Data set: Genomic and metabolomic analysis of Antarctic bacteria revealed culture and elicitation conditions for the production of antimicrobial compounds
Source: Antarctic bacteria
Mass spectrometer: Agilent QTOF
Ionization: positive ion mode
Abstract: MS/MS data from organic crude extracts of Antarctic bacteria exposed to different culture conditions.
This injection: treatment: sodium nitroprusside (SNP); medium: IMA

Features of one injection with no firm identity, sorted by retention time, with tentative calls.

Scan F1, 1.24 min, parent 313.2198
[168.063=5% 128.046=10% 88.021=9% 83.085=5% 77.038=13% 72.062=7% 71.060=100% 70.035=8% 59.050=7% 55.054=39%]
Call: By mass alone: 71.060 C3H7N2+, 59.050 C3H7O+, 55.054 C4H7+. No confident formula. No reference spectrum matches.

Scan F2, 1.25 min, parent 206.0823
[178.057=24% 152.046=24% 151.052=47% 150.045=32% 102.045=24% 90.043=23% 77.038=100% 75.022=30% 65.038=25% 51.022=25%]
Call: Best ion formula, uncertain: C11H12NO3+. This ion alone may not settle the call. Some main peaks are unassigned, so the spectrum may be mixed.

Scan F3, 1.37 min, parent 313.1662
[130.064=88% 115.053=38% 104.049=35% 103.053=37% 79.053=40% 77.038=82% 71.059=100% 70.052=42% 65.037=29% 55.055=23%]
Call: By mass alone: 71.059 C3H7N2+, 55.055 C4H7+. Tentative formulas, best first: C15H26N2O3P+ (score 0.21, explains 88%). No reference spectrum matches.

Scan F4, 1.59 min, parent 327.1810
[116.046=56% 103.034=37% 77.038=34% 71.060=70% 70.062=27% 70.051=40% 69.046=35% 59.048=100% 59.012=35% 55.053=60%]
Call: By mass alone: 71.060 C3H7N2+, 69.046 C3H5N2+, 59.048 C3H7O+, 59.012 C2H3O2+, 55.053 C4H7+. No confident formula. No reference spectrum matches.

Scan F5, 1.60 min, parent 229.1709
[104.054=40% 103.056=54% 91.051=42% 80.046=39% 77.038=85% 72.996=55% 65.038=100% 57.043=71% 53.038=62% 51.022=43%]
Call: By mass alone: 77.038 C6H5+. No confident formula. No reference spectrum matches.

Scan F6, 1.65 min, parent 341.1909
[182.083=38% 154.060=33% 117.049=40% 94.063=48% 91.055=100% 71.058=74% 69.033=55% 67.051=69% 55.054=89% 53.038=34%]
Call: By mass alone: 55.054 C4H7+. No confident formula. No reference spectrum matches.

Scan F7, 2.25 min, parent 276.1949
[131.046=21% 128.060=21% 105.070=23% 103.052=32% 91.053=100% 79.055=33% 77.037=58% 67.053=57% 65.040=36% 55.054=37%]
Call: Ion C17H26NO2+, likely [M+H]+ of C17H25NO2; structure open. This scan alone may not settle the call. (p = 0.85).
Fragment ions: 55.054 C4H7+ | 67.053 C5H7+ | 79.055 C6H7+ loss of C11H19NO2 | 91.053 C7H7+ loss of C10H19NO2 | 105.070 C8H9+ loss of C9H17NO2
